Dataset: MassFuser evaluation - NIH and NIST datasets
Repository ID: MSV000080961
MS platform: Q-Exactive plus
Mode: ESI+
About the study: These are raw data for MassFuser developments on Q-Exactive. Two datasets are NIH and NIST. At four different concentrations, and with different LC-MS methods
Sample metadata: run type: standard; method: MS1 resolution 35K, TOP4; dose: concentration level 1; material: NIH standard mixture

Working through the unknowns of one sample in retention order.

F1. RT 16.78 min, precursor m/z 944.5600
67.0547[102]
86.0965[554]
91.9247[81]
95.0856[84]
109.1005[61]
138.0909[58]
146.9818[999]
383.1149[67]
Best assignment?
Fragments with one fitting formula: 109.1005 C8H13+, 95.0856 C7H11+, 86.0965 C5H12N+, 67.0547 C5H7+.

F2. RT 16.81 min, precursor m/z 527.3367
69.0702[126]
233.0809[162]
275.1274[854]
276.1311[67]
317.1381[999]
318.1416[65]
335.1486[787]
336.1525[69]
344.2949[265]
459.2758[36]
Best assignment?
[M+H]+ of C32H46O6; a weak lead is C=C(C)C(CC=C(C)C)CC1(CC=C(C)C)C(=O)C2=C(OC(C)C(C)C2=O)C(C(CCC)CC(=O)O)=C1O or something close to it. (p = 0.51).
Peak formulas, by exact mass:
- 335.1486 C18H23O6+
- 317.1381 C18H21O5+
- 275.1274 C16H19O4+
- 233.0809 C13H13O4+
- 69.0702 C5H9+
Possible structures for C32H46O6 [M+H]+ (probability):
- 0.43 C=C(C)C(CC=C(C)C)CC1(CC=C(C)C)C(=O)C2=C(OC(C)C(C)C2=O)C(C(CCC)CC(=O)O)=C1O
- 0.14 Inophylloidic acid, C=C(C)CCC1(CC2CC(C(=C)C)C2(C)C)C(=O)C(C(CCC)CC(=O)O)=C2OC(C)C(C)C(=O)C2=C1O
- 0.12 C=C(C)CCC(CC1(CC=C(C)C)C(=O)C(C(CCC)CC(=O)O)=C(O)C2=C1OC(C)C(C)C2=O)C(=C)C
- 0.31 not listed

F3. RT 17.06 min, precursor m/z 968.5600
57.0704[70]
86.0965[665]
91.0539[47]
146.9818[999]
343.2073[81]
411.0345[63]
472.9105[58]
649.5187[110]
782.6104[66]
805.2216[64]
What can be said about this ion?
Fragments with one fitting formula: 86.0965 C5H12N+, 57.0704 C4H9+.

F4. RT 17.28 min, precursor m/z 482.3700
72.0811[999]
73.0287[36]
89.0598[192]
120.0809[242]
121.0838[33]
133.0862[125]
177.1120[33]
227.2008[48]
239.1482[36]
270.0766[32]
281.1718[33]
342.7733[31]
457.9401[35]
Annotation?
Tentative composition C24H52NO8+. This spectrum alone may not be enough to confirm it. (p = 0.56).
Peak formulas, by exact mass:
- 227.2008 C14H27O2+
- 133.0862 C6H13O3+
- 89.0598 C4H9O2+

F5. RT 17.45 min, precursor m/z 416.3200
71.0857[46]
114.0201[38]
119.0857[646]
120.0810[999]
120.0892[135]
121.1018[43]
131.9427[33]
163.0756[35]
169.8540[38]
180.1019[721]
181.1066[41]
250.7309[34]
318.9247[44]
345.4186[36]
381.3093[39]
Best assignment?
Fragments with one fitting formula: 120.0810 C8H10N+, 119.0857 C9H11+. Formula candidates: C23H46NO3S+ 0.37.

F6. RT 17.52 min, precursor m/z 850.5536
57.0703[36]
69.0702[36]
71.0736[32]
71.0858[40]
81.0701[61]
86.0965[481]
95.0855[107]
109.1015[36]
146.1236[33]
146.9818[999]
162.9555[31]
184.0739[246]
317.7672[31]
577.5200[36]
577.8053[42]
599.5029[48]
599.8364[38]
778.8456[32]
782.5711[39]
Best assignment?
Fragments with one fitting formula: 95.0855 C7H11+, 86.0965 C5H12N+, 81.0701 C6H9+.

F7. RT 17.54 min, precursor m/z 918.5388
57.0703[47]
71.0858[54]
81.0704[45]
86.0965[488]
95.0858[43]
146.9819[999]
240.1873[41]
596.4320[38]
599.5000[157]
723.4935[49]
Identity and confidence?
Fragments with one fitting formula: 86.0965 C5H12N+, 71.0858 C5H11+.

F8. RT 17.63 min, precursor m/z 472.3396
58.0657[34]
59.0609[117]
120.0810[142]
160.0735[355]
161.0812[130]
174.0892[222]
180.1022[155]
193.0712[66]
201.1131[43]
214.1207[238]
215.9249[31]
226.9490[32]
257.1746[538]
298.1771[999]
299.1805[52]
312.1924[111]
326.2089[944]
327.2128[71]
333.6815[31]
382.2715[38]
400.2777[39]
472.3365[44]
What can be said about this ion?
Fragments with one fitting formula: 161.0812 C7H13O4+, 120.0810 C8H10N+, 59.0609 C2H7N2+.

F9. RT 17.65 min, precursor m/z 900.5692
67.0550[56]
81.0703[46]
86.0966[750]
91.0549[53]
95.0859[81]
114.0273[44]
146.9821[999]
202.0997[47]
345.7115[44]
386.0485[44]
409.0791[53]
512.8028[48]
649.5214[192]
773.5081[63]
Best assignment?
Fragments with one fitting formula: 95.0859 C7H11+, 91.0549 C7H7+, 86.0966 C5H12N+.

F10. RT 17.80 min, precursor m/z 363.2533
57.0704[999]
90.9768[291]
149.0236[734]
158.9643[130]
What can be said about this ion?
[M+H]+ of C22H34O4; a weak lead is Diheptyl phthalate, CCCCCCCOC(=O)c1ccccc1C(=O)OCCCCCCC or something close to it. (p = 0.64).
Peak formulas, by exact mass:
- 149.0236 C8H5O3+
- 57.0704 C4H9+
Possible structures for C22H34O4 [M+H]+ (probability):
- 0.30 Diisoheptyl phthalate, CC(C)CCCCOC(=O)c1ccccc1C(=O)OCCCCC(C)C
- 0.13 Diheptyl phthalate, CCCCCCCOC(=O)c1ccccc1C(=O)OCCCCCCC
- 0.08 bis(4,4-dimethylpentyl) benzene-1,2-dicarboxylate, CC(C)(C)CCCOC(=O)c1ccccc1C(=O)OCCCC(C)(C)C
- 0.05 bis(2-ethylpentyl) benzene-1,2-dicarboxylate, CCCC(CC)COC(=O)c1ccccc1C(=O)OCC(CC)CCC
- 0.05 bis(4-methylhexyl) benzene-1,2-dicarboxylate, CCC(C)CCCOC(=O)c1ccccc1C(=O)OCCCC(C)CC
- 0.39 not listed

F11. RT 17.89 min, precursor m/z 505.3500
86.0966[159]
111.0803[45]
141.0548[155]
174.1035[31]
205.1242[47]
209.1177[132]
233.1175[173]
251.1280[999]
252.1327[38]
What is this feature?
Fragments with one fitting formula: 141.0548 C7H9O3+, 86.0966 C5H12N+. Formula candidates: C25H49N2O8+ 0.09.

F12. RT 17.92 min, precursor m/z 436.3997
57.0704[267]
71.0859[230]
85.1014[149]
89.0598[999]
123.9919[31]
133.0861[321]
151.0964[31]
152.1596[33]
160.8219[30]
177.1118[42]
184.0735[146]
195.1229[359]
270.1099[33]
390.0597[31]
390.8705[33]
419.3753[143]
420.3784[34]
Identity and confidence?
[M+NH4]+ of C24H50O5; a weak lead is 2-[2-[2-(2-hexadecoxyethoxy)ethoxy]ethoxy]ethanol, CCCCCCCCCCCCCCCCOCCOCCOCCOCCO or something close to it. (p = 0.70).
Peak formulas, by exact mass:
- 195.1229 C8H19O5+
- 85.1014 C6H13+
- 71.0859 C5H11+
- 57.0704 C4H9+
Possible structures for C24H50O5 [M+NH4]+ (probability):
- 0.70 2-[2-[2-(2-hexadecoxyethoxy)ethoxy]ethoxy]ethanol, CCCCCCCCCCCCCCCCOCCOCCOCCOCCO
- 0.30 not listed

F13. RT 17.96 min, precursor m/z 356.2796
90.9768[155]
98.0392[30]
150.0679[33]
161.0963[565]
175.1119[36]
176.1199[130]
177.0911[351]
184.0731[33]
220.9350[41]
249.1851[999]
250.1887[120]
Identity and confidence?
Formula candidates: C20H38NO4+ 0.29.

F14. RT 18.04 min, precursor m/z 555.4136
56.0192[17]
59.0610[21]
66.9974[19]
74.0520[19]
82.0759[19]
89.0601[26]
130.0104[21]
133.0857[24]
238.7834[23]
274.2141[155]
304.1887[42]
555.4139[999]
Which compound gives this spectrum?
Tentative composition C32H56N2NaO4+. Another ion of the same compound would help confirm this. (p = 0.75).
Peak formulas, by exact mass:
- 555.4139 C32H56N2NaO4+ precursor
- 304.1887 C16H27NNaO3+
- 274.2141 C16H29NNaO+
- 130.0104 C2H5NNaO4+
- 59.0610 C2H7N2+

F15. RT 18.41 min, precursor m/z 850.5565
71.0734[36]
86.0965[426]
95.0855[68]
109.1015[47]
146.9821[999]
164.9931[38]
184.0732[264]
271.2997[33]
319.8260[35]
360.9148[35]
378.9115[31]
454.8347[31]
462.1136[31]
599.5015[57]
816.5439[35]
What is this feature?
Fragments with one fitting formula: 95.0855 C7H11+, 86.0965 C5H12N+.

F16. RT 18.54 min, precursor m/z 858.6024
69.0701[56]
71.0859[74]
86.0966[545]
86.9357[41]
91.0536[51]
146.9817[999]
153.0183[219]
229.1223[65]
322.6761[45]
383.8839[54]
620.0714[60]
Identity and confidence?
Tentative composition C50H85NO8P+. Some main peaks are unassigned, so the spectrum may be mixed.

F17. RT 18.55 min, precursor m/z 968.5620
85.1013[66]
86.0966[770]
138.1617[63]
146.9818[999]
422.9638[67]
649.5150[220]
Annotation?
Fragments with one fitting formula: 86.0966 C5H12N+, 85.1013 C6H13+.

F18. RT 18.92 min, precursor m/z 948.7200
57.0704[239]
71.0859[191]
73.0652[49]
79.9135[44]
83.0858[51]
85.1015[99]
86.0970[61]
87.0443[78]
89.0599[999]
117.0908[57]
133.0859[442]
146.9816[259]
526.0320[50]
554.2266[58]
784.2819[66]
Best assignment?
Ion C48H102NO16+, likely [M+NH4]+ of C48H98O16; structure open. Likely class: Organooxygen compounds. (p = 0.77).
Peak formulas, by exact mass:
- 133.0859 C6H13O3+
- 117.0908 C6H13O2+
- 89.0599 C4H9O2+
- 87.0443 C4H7O2+
- 85.1015 C6H13+
- 83.0858 C6H11+
- 73.0652 C4H9O+
- 71.0859 C5H11+
- 57.0704 C4H9+
Possible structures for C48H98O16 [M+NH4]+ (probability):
- 0.48 CCCCCCCCCCCCCCCCCCOCCOCCOCCOCCOCCOCCOCCOCCOCCOCCOCCOCCOCCOCCOCCO
- 0.52 not listed

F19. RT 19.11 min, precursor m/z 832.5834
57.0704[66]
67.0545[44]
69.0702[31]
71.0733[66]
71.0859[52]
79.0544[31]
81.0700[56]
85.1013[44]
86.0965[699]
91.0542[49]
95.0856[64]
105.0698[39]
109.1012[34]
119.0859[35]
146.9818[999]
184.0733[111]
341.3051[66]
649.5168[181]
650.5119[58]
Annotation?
Ion C46H84NNaO8P+, likely [M+Na]+ of C46H84NO8P; structure open. Likely class: Glycerophospholipids. (p = 0.85).
Peak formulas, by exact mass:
- 341.3051 C21H41O3+
- 146.9818 C2H5NaO4P+
- 95.0856 C7H11+
- 91.0542 C7H7+
- 86.0965 C5H12N+
- 85.1013 C6H13+
- 81.0700 C6H9+
- 71.0859 C5H11+
- 67.0545 C5H7+
- 57.0704 C4H9+

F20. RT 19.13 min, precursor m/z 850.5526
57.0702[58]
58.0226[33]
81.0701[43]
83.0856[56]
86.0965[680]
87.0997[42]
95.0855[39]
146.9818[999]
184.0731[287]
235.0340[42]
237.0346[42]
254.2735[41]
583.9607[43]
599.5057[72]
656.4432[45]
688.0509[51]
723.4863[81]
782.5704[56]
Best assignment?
Fragments with one fitting formula: 86.0965 C5H12N+, 83.0856 C6H11+, 57.0702 C4H9+.

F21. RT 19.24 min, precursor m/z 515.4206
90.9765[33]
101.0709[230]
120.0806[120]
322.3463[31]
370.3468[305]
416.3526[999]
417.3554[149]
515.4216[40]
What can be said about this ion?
Tentative composition C32H55N2O3+. (p = 0.69).
Peak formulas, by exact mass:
- 515.4216 C32H55N2O3+ precursor
- 416.3526 C27H46NO2+ (C5H9NO lost)
- 370.3468 C26H44N+
- 120.0806 C8H10N+
- 101.0709 C4H9N2O+
Possible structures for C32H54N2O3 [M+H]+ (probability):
- 0.06 CCCCCCCCC=CCCCCCCCCN(C(=O)C(N)C(C)C)C(Cc1ccccc1)C(=O)O (in silico)
- 0.04 CCCCCCCCC=CCCCCCCCCNC(Cc1ccccc1)C(=O)NC(C(=O)O)C(C)C (in silico)
- 0.90 not listed

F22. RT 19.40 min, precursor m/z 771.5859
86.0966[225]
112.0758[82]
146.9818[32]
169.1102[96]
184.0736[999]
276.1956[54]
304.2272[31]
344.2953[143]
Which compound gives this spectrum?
Fragments with one fitting formula: 112.0758 C6H10NO+, 86.0966 C5H12N+.
